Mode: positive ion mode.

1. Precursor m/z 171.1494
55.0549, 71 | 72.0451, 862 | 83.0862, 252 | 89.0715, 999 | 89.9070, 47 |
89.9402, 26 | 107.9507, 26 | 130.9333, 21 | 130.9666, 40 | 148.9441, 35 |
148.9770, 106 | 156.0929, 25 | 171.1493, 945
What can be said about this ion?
Likely formula C9H18N2O ([M+H]+, ion C9H19N2O+). Estimated probability 0.90. Retention 9.9 min.
Peaks:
171.1493: C9H19N2O+ (precursor)
89.0715: C3H9N2O+ loss of C6H10
83.0862: C6H11+ loss of C3H8N2O
72.0451: C3H6NO+ loss of C6H13N
55.0549: C4H7+
Candidates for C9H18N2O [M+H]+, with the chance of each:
14% 3-Cyclohexyl-1,1-dimethylurea, CN(C)C(=O)NC1CCCCC1
86% none of these

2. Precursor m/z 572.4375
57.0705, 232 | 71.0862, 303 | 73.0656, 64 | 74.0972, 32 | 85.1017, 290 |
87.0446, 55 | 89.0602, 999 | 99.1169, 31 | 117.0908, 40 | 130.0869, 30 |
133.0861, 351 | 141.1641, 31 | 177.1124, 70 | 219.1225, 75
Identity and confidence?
[M+NH4]+ of C28H58O10; a weak lead is CCCCCCCCCCOCCOCCOCCOCCOCCOCCOCCOCCOCCO or something close to it. Class: Organooxygen compounds. Estimated probability 0.53. Retention 9.9 min.
Peaks:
219.1225: C10H19O5+
177.1124: C8H17O4+
133.0861: C6H13O3+
89.0602: C4H9O2+
87.0446: C4H7O2+
85.1017: C6H13+
73.0656: C4H9O+
71.0862: C5H11+
57.0705: C4H9+
Candidates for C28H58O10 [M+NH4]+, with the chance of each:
53% CCCCCCCCCCOCCOCCOCCOCCOCCOCCOCCOCCOCCO
4% CC(C)CCCCCCCOCCOCCOCCOCCOCCOCCOCCOCCOCCO
43% none of these

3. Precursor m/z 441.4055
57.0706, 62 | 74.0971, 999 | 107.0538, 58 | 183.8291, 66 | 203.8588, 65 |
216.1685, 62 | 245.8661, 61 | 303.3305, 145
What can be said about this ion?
Tentative formulas, best first: C26H53N2O3+ 0.34. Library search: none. Retention 9.8 min.

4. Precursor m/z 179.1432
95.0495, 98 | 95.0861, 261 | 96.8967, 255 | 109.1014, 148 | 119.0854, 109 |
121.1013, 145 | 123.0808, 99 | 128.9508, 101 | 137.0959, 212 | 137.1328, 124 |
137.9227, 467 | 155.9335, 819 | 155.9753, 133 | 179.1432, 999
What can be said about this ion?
Likely formula C12H18O ([M+H]+, ion C12H19O+). Retention 9.7 min.

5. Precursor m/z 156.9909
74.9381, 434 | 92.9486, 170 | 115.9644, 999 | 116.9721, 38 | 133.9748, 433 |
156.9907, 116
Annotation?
Likely inorganic or metal-containing ion. Estimated probability 0.80. Retention 9.8 min.

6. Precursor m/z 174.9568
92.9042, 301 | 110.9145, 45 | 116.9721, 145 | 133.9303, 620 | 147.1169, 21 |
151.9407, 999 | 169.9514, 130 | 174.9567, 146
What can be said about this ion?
Likely inorganic or metal-containing ion. Estimated probability 0.80. Retention 9.6 min.

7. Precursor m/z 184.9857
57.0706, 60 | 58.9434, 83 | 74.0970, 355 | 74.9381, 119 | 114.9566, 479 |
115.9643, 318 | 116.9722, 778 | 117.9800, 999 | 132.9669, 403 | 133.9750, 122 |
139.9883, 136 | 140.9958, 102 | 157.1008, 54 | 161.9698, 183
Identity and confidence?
Likely inorganic or metal-containing ion. Estimated probability 0.80. Retention 9.6 min.

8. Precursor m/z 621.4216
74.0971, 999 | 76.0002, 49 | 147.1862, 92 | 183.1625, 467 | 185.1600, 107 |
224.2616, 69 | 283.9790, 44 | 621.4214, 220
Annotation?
Ion formula probably C32H61O11+. Another ion of the same compound would help confirm this. Some main peaks are unassigned, so the spectrum may be mixed. Retention 9.9 min.

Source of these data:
MS platform: Q Exactive HF
Method: LC-MS/MS positive mode, Q Exactive HF
Run type: blank
Study: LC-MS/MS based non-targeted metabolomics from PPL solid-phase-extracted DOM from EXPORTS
